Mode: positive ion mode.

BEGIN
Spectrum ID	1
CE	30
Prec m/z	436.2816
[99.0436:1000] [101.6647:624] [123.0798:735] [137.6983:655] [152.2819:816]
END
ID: Best ion formula, uncertain: C21H43NO6P+. Another ion of the same compound would help confirm this. Some main peaks are unassigned, so the spectrum may be mixed. The spectrum may be mixed. Elutes at 3.3 min.

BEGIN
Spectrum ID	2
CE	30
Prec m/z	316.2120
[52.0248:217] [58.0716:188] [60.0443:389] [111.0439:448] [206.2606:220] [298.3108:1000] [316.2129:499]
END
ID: Composition C16H30NO5+; not identified further. This scan alone may not settle the call. The spectrum may be mixed. Elutes at 3.3 min.

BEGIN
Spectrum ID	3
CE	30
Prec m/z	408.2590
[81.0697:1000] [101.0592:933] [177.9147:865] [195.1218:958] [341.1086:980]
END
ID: Best ion formula, uncertain: C19H38NO8+. Another ion of the same compound would help confirm this. Elutes at 3.3 min.
Peaks: 81.0697 C6H9+; 101.0592 C5H9O2+; 195.1218 C8H19O5+

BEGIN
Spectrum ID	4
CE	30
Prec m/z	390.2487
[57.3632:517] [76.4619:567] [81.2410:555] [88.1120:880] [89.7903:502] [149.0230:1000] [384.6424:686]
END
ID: Best ion formula, uncertain: C19H36NO7+. This scan alone may not settle the call. Some main peaks are unassigned, so the spectrum may be mixed. The spectrum may be mixed. Elutes at 3.3 min.

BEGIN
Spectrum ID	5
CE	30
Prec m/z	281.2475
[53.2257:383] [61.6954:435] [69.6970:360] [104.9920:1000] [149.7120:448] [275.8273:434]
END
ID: Best ion formula, uncertain: C18H33O2+. This scan alone may not settle the call. Some main peaks are unassigned, so the spectrum may be mixed. The spectrum may be mixed. Elutes at 3.3 min.

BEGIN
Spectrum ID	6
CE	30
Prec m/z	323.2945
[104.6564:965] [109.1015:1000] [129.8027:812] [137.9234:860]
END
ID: Best ion formula, uncertain: C21H39O2+. This scan alone may not settle the call. Some main peaks are unassigned, so the spectrum may be mixed. The spectrum may be mixed. Elutes at 3.3 min.

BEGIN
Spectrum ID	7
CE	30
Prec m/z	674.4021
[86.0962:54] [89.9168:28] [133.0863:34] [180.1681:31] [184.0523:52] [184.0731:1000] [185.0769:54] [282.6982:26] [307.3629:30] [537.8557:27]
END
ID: Likely the lipid PS 28:3 (C34H60NO10P, [M+H]+). Elutes at 3.3 min.
Peaks: 86.0962 C5H12N+; 184.0731 C5H15NO4P+

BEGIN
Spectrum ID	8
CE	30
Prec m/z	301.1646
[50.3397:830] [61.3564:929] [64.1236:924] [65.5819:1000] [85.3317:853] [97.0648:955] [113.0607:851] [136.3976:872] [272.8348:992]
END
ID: Composition C15H25O6+; not identified further. Another ion of the same compound would help confirm this. Some main peaks are unassigned, so the spectrum may be mixed. Elutes at 3.3 min.

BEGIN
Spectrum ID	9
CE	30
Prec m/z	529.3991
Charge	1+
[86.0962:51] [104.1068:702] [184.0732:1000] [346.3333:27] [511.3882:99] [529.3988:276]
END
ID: Formula candidates: C32H53N2O4+ (82% of fragment height); C25H58N2O7P+ (84% of fragment height). Top candidate: [M+H]+ of C32H52N2O4. Under C32H53N2O4+: fragment formulas: 511.3882 C32H51N2O3+, 104.1068 C5H14NO+, 86.0962 C5H12N+. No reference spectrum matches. Elutes at 3.3 min.

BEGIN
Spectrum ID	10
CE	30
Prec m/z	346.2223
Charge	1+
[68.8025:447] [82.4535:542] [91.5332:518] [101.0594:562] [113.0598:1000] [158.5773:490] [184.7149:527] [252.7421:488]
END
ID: Best ion formula, uncertain: C17H32NO6+. Some main peaks are unassigned, so the spectrum may be mixed. Elutes at 3.3 min.

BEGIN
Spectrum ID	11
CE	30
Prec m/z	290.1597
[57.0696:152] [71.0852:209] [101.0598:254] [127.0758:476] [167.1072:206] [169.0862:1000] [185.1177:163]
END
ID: Likely formula C13H20O6 ([M+NH4]+, ion C13H24NO6+). Elutes at 3.3 min.
Peaks: 57.0696 C4H9+; 71.0852 C5H11+; 101.0598 C5H9O2+; 127.0758 C7H11O2+; 167.1072 C10H15O2+; 169.0862 C9H13O3+; 185.1177 C10H17O3+

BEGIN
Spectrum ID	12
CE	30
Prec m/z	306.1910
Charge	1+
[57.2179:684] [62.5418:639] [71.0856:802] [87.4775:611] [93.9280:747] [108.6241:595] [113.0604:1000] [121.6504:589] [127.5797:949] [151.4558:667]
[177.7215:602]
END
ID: Best ion formula, uncertain: C14H28NO6+. This scan alone may not settle the call. Some main peaks are unassigned, so the spectrum may be mixed. Elutes at 3.3 min.

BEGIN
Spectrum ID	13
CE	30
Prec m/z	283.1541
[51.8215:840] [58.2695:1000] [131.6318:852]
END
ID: Best ion formula, uncertain: C15H23O5+. This scan alone may not settle the call. Some main peaks are unassigned, so the spectrum may be mixed. The spectrum may be mixed. Elutes at 3.4 min.

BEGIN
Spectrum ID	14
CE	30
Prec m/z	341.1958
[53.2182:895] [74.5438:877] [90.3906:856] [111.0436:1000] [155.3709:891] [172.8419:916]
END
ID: Best ion formula, uncertain: C18H29O6+. Another ion of the same compound would help confirm this. Some main peaks are unassigned, so the spectrum may be mixed. The spectrum may be mixed. Elutes at 3.4 min.

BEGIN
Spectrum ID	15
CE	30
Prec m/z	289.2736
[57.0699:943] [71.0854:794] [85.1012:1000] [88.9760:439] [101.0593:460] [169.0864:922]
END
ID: Likely formula C17H36O3 ([M+H]+, ion C17H37O3+). Elutes at 3.4 min.
Peaks: 57.0699 C4H9+; 71.0854 C5H11+; 85.1012 C6H13+; 101.0593 C5H9O2+

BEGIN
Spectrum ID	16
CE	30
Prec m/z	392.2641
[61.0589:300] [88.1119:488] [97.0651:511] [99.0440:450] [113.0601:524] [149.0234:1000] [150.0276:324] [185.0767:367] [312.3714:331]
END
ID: Best ion formula, uncertain: C19H38NO7+. Another ion of the same compound would help confirm this. The spectrum may be mixed. Elutes at 3.4 min.
Peaks: 88.1119 C5H14N+; 97.0651 C6H9O+; 99.0440 C5H7O2+; 113.0601 C6H9O2+; 149.0234 C8H5O3+

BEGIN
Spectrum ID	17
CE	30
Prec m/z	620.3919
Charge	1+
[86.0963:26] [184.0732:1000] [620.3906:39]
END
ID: Best ion formula, uncertain: C31H59NO9P+. Elutes at 3.4 min.
Peaks: 184.0732 C5H15NO4P+; 620.3906 C31H59NO9P+ precursor

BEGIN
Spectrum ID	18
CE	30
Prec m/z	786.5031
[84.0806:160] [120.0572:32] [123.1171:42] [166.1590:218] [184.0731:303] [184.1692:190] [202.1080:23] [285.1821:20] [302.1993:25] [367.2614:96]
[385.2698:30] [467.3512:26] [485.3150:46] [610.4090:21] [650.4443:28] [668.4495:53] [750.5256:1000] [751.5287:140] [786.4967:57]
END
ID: Losses from the precursor: HCl to 750.5256. By mass alone: 166.1590 C11H20N+, 84.0806 C5H10N+. Often a marker: 84.0806 (lysine or pipecolate immonium); isomers are possible. No confident formula. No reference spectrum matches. Elutes at 3.4 min.

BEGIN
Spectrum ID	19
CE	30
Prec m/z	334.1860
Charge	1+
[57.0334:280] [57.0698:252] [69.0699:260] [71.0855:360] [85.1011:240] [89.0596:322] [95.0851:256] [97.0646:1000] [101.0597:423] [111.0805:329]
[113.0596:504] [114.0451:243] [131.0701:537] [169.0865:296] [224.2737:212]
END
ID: Composition C15H28NO7+; not identified further. This scan alone may not settle the call. Elutes at 3.4 min.
Peaks: 57.0334 C3H5O+; 57.0698 C4H9+; 69.0699 C5H9+; 71.0855 C5H11+; 85.1011 C6H13+; 89.0596 C4H9O2+; 95.0851 C7H11+; 97.0646 C6H9O+; 101.0597 C5H9O2+; 111.0805 C7H11O+; 113.0596 C6H9O2+; 131.0701 C6H11O3+; 169.0865 C9H13O3+

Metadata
MS platform: Thermo Orbitrap ID-X Tribrid
Sample metadata: run type: pooled QC; method: positive mode lipidomics, C18; chromatography: Reversed phase; Thermo Accucore Vanquish C18+ UHPLC (100 x 2.1mm, 1.5um); material: Worms
Data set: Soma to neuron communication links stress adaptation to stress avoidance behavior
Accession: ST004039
